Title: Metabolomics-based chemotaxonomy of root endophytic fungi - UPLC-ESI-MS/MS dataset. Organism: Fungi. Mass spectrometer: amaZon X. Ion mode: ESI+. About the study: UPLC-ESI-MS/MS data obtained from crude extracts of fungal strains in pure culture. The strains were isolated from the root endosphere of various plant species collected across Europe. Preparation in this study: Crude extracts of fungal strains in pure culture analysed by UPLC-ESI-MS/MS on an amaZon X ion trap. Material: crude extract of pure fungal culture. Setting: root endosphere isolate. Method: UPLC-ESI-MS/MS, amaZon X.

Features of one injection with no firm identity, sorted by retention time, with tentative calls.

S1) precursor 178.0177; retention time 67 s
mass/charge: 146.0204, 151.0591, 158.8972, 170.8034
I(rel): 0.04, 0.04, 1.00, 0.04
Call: Reads as inorganic or metal-containing ion. Confidence 0.65.

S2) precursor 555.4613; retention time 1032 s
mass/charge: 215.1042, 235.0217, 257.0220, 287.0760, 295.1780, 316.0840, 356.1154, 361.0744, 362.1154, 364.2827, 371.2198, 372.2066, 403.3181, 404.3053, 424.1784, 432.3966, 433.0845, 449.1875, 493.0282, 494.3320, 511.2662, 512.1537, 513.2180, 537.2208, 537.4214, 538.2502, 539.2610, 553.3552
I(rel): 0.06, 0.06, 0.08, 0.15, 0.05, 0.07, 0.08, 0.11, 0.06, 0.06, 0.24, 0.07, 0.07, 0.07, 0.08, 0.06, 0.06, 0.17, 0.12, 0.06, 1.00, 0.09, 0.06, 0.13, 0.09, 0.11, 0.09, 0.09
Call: Best ion formula, uncertain: C33H63O6+. Some main peaks are unassigned, so the spectrum may be mixed.
